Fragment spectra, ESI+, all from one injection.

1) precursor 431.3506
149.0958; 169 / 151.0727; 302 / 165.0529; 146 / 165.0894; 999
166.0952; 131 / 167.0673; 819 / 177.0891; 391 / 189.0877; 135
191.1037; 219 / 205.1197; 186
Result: Tentative composition C28H47O3+. A better scan would help confirm this. Some main peaks are unassigned, so the spectrum may be mixed. RT 9.3 min.

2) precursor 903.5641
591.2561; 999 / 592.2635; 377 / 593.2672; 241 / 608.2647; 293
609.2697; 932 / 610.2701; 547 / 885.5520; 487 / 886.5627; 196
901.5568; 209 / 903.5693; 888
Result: Mass differences fit H2O to 885.5520. RT 10.1 min.

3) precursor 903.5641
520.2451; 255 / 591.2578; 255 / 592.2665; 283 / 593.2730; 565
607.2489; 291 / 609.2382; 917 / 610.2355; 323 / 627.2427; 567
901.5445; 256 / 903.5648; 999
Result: Tentative composition C55H75N4O7+. A better scan would help confirm this. RT 10.2 min.

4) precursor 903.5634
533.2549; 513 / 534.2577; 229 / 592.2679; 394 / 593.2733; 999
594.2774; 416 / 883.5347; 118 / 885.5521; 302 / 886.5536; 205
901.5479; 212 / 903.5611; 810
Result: Tentative composition C55H75N4O7+. Estimated probability 0.63. RT 9.3 min.
Assigned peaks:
903.5611 = C55H75N4O7+ precursor
885.5521 = C55H73N4O6+ (H2O lost)
593.2733 = C35H37N4O5+
592.2679 = C37H38NO6+

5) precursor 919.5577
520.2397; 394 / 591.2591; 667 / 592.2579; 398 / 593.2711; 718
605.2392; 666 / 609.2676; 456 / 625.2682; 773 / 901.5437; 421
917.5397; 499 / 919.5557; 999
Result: C55H75N4O8+; most likely C55H74N4O8 as [M+H]+. No structure assigned. A better scan would help confirm this. Estimated probability 0.72. RT 9.4 min.
Assigned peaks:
919.5557 = C55H75N4O8+ precursor
901.5437 = C55H73N4O7+ (H2O lost)
625.2682 = C35H37N4O7+
609.2676 = C35H37N4O6+
605.2392 = C35H33N4O6+
593.2711 = C32H39N3O8+•
592.2579 = C36H36N2O6+•
591.2591 = C35H35N4O5+

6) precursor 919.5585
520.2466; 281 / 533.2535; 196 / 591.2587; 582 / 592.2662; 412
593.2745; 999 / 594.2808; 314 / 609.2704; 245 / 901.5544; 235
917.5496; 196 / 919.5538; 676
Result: Tentative composition C55H75N4O8+. Estimated probability 0.58. RT 9.2 min.
Assigned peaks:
609.2704 = C35H37N4O6+
593.2745 = C35H37N4O5+
591.2587 = C35H35N4O5+
520.2466 = C34H34NO4+

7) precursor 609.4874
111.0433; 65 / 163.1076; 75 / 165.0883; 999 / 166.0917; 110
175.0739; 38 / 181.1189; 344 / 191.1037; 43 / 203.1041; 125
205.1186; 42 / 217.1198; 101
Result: Tentative composition C40H65O4+. A better scan would help confirm this. Some main peaks are unassigned, so the spectrum may be mixed. RT 9.6 min.

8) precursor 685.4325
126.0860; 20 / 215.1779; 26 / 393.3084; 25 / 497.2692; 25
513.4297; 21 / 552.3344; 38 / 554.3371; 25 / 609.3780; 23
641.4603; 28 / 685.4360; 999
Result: Tentative composition C42H63NaO4P+. This ion alone may not settle the call. RT 10.3 min.

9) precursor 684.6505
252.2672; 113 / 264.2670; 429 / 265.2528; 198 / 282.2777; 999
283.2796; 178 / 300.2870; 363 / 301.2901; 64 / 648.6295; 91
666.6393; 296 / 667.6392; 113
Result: A weak lead: Cer 42:0;O4, C42H85NO5, [M+H]+. Estimated probability 0.53. RT 9.3 min.
Assigned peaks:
666.6393 = C42H84NO4+ (H2O lost)
648.6295 = C42H82NO3+ (2 H2O lost)
282.2777 = C18H36NO+
265.2528 = C18H33O+
264.2670 = C18H34N+
252.2672 = C17H34N+

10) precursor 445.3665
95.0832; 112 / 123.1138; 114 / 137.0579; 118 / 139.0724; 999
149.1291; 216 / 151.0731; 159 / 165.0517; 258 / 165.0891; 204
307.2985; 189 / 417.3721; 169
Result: Tentative composition C29H49O3+. A better scan would help confirm this. RT 9.0 min.

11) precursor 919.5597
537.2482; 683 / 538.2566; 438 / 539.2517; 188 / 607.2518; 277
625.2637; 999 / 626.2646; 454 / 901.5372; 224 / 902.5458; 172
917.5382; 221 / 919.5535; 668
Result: Tentative composition C55H75N4O8+. A better scan would help confirm this. Estimated probability 0.79. RT 9.9 min.
Assigned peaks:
919.5535 = C55H75N4O8+ precursor
625.2637 = C35H37N4O7+
607.2518 = C35H35N4O6+

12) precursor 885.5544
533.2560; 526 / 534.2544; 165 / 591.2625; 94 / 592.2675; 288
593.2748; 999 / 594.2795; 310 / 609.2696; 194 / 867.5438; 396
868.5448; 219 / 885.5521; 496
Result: Tentative composition C55H73N4O6+. A better scan would help confirm this. Estimated probability 0.81. RT 9.9 min.
Assigned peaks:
885.5521 = C55H73N4O6+ precursor
868.5448 = C55H72N4O5+•
867.5438 = C55H71N4O5+ (H2O lost)
609.2696 = C35H37N4O6+
593.2748 = C35H37N4O5+
592.2675 = C37H38NO6+
591.2625 = C35H35N4O5+
534.2544 = C39H34O2+•
533.2560 = C33H33N4O3+

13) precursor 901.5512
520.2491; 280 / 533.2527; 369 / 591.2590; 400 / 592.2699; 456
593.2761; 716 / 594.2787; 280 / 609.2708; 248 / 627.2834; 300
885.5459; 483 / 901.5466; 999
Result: Tentative composition C55H73N4O7+. A better scan would help confirm this. Estimated probability 0.82. RT 9.7 min.
Assigned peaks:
901.5466 = C55H73N4O7+ precursor
609.2708 = C35H37N4O6+
593.2761 = C35H37N4O5+
592.2699 = C37H38NO6+
591.2590 = C35H35N4O5+
520.2491 = C34H34NO4+

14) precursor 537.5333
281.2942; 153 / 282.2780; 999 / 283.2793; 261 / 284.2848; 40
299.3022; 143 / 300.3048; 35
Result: [M+H]+ of C34H68N2O2; a weak lead is N-[2-(hexadecanoylamino)ethyl]hexadecanamide, CCCCCCCCCCCCCCCC(=O)NCCNC(=O)CCCCCCCCCCCCCCC or something close to it. Class: Fatty Acyls. Estimated probability 0.68. RT 10.4 min.
Ranked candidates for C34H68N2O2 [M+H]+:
N-[2-(hexadecanoylamino)ethyl]hexadecanamide, CCCCCCCCCCCCCCCC(=O)NCCNC(=O)CCCCCCCCCCCCCCC 0.68
other 0.32
Assigned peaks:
282.2780 = C18H36NO+
281.2942 = C18H37N2+

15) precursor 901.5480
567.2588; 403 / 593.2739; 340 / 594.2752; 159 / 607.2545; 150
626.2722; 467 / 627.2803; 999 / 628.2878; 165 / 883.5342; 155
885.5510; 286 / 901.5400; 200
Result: Tentative composition C55H73N4O7+. A better scan would help confirm this. Estimated probability 0.82. RT 9.7 min.
Assigned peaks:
883.5342 = C55H71N4O6+ (H2O lost)
628.2878 = C35H40N4O7+•
627.2803 = C35H39N4O7+
626.2722 = C35H38N4O7+•
607.2545 = C35H35N4O6+
593.2739 = C35H37N4O5+
567.2588 = C33H35N4O5+

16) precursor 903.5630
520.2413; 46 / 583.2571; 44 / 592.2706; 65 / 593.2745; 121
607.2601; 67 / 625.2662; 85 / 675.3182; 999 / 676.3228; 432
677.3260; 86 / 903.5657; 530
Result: C55H75N4O7+; most likely C55H74N4O7 as [M+H]+. No structure assigned. A better scan would help confirm this. Estimated probability 0.77. RT 10.4 min.
Ranked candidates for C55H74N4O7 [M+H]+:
CCC1=C(C)C2=NC1=CC1=C(C)C3=C(O)C(O)(C(=O)OC)C(=C4NC(=CC5=NC(=C2)C(C(C)=O)=C5C)C(C)C4CCC(=O)OCC=C(C)CCCC(C)CCCC(C)CCCC(C)C)C3=N1 0.05
C=Cc1c(C)c2cc3nc(c4c5nc(cc6[nH]c(cc1[nH]2)c(C)c6CC)C(C)=C5C(=O)OC4(O)C(=O)OC)C(CCC(=O)OCC=C(C)CCCC(C)CCCC(C)CCCC(C)C)C3C 0.05
other 0.90
Assigned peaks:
903.5657 = C55H75N4O7+ precursor
675.3182 = C40H43N4O6+
625.2662 = C35H37N4O7+
593.2745 = C35H37N4O5+
592.2706 = C37H38NO6+
583.2571 = C33H35N4O6+
520.2413 = C29H34N3O6+

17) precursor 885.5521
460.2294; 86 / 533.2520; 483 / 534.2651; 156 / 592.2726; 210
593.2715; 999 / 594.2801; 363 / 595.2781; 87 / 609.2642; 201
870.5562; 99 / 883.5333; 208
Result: Tentative composition C55H73N4O6+. This ion alone may not settle the call. RT 10.1 min.

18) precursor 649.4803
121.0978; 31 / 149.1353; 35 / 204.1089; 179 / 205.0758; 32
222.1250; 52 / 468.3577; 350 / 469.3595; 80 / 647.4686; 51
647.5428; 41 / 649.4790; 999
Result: Unassigned. RT 9.6 min.

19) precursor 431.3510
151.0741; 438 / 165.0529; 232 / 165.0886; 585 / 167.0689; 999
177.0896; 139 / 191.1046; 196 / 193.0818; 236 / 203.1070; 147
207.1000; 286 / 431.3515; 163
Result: Tentative composition C28H47O3+. A better scan would help confirm this. RT 9.2 min.

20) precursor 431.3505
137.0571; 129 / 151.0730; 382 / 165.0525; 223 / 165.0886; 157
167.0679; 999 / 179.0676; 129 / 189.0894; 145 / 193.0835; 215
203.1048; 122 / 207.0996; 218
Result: Tentative composition C28H47O3+. A better scan would help confirm this. Some main peaks are unassigned, so the spectrum may be mixed. RT 9.2 min.

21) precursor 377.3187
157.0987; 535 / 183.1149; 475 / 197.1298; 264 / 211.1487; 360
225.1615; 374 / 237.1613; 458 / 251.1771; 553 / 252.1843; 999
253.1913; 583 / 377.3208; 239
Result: Tentative composition C28H41+. A better scan would help confirm this. Some main peaks are unassigned, so the spectrum may be mixed. RT 9.0 min.

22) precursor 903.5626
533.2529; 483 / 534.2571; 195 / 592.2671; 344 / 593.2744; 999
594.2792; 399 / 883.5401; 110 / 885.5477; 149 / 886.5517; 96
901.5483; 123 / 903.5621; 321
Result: Tentative composition C55H75N4O7+. Estimated probability 0.63. RT 9.3 min.
Assigned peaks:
903.5621 = C55H75N4O7+ precursor
885.5477 = C55H73N4O6+ (H2O lost)
593.2744 = C35H37N4O5+
592.2671 = C37H38NO6+

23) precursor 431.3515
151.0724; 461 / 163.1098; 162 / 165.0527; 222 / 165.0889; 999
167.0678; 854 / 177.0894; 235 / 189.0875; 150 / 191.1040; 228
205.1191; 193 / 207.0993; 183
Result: Tentative composition C28H47O3+. A better scan would help confirm this. Some main peaks are unassigned, so the spectrum may be mixed. RT 9.3 min.

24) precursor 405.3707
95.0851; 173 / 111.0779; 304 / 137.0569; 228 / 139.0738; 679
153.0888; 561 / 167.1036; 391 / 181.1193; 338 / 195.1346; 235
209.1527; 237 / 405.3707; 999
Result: Tentative composition C27H49O2+. A better scan would help confirm this. Some main peaks are unassigned, so the spectrum may be mixed. RT 9.3 min.

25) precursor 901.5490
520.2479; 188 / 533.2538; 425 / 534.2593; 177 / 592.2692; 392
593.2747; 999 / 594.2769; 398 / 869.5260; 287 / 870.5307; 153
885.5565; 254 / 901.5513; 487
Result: Tentative composition C55H73N4O7+. A better scan would help confirm this. Estimated probability 0.81. RT 9.8 min.
Assigned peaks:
901.5513 = C55H73N4O7+ precursor
870.5307 = C54H70N4O6+•
593.2747 = C35H37N4O5+
592.2692 = C37H38NO6+
520.2479 = C34H34NO4+

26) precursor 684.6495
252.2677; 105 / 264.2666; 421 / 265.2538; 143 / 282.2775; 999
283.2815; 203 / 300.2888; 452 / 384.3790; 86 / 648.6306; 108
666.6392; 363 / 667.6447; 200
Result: A weak lead: Cer 42:0;O4, C42H85NO5, [M+H]+. Estimated probability 0.53. RT 9.3 min.
Assigned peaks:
666.6392 = C42H84NO4+ (H2O lost)
648.6306 = C42H82NO3+ (2 H2O lost)
300.2888 = C18H38NO2+
282.2775 = C18H36NO+
252.2677 = C17H34N+

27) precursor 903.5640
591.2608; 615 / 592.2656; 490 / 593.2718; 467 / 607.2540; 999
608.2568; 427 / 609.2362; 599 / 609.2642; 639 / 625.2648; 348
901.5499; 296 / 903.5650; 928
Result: C55H75N4O7+; most likely C55H74N4O7 as [M+H]+. No structure assigned. Class: Tetrapyrroles and derivatives. Estimated probability 0.82. RT 10.1 min.
Ranked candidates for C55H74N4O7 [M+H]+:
C=Cc1c(C)c2cc3nc(c4c5nc(cc6[nH]c(cc1[nH]2)c(C)c6CC)C(C)=C5C(=O)OC4(O)C(=O)OC)C(CCC(=O)OCC=C(C)CCCC(C)CCCC(C)CCCC(C)C)C3C 0.09
CCC1=C(C)C2=NC1=CC1=C(C)C3=C(O)C(O)(C(=O)OC)C(=C4NC(=CC5=NC(=C2)C(C(C)=O)=C5C)C(C)C4CCC(=O)OCC=C(C)CCCC(C)CCCC(C)CCCC(C)C)C3=N1 0.06
other 0.85
Assigned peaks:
903.5650 = C55H75N4O7+ precursor
625.2648 = C35H37N4O7+
609.2362 = C34H33N4O7+
607.2540 = C35H35N4O6+
592.2656 = C35H36N4O5+•
591.2608 = C35H35N4O5+

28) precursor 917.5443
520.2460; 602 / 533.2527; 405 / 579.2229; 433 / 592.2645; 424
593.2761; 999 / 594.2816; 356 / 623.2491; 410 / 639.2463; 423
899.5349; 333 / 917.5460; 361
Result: Mass differences fit H2O to 899.5349. RT 9.5 min.

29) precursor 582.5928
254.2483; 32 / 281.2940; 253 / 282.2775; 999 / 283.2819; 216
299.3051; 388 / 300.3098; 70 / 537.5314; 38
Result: C36H76N3O2+; most likely C36H72N2O2 as [M+NH4]+. No structure assigned. Estimated probability 0.70. RT 10.4 min.
Ranked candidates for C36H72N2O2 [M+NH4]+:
N-[2-(hexadecanoylamino)ethyl]octadecanamide, CCCCCCCCCCCCCCCCCC(=O)NCCNC(=O)CCCCCCCCCCCCCCC 0.48
other 0.52
Assigned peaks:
299.3051 = C18H39N2O+
282.2775 = C18H36NO+
281.2940 = C18H37N2+

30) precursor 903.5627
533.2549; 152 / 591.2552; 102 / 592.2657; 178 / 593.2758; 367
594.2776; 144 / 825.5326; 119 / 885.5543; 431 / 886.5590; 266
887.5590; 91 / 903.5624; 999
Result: C55H75N4O7+; most likely C55H74N4O7 as [M+H]+. No structure assigned. Class: Tetrapyrroles and derivatives. Estimated probability 0.79. RT 9.5 min.
Assigned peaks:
903.5624 = C55H75N4O7+ precursor
886.5590 = C55H74N4O6+•
885.5543 = C55H73N4O6+ (H2O lost)
825.5326 = C53H69N4O4+ (C2H6O3 lost)
593.2758 = C35H37N4O5+
592.2657 = C37H38NO6+

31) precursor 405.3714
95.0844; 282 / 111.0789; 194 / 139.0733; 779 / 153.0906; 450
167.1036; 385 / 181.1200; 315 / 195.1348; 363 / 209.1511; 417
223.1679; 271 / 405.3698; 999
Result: Tentative composition C27H49O2+. A better scan would help confirm this. Some main peaks are unassigned, so the spectrum may be mixed. RT 9.3 min.

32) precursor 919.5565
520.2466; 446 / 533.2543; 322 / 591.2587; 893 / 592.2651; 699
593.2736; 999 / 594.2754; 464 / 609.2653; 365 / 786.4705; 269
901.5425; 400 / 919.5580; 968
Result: C55H75N4O8+; most likely C55H74N4O8 as [M+H]+. No structure assigned. Estimated probability 0.76. RT 9.1 min.
Assigned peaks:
919.5580 = C55H75N4O8+ precursor
901.5425 = C55H73N4O7+ (H2O lost)
593.2736 = C35H37N4O5+
592.2651 = C32H38N3O8+
591.2587 = C35H35N4O5+
520.2466 = C34H34NO4+

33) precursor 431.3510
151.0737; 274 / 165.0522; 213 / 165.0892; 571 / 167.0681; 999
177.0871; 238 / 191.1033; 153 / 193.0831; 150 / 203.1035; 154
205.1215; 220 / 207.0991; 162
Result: Tentative composition C28H47O3+. A better scan would help confirm this. Some main peaks are unassigned, so the spectrum may be mixed. RT 9.2 min.

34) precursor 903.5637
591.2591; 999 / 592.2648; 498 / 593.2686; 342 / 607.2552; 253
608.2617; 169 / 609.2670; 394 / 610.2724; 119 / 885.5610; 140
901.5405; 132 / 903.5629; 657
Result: C55H75N4O7+; most likely C55H74N4O7 as [M+H]+. No structure assigned. Class: Tetrapyrroles and derivatives. Estimated probability 0.85. RT 10.1 min.
Assigned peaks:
903.5629 = C55H75N4O7+ precursor
608.2617 = C37H38NO7+
607.2552 = C35H35N4O6+
591.2591 = C35H35N4O5+

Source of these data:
Species: Atta texana
MS platform: maXis
Extract: dichloromethane-methanol (2:1)
Method: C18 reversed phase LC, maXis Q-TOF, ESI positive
Setting: fungus garden layer A
Material: fungus garden
Project: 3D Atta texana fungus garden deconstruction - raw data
Keywords: Atta texana, Fungus-growing Atta texana
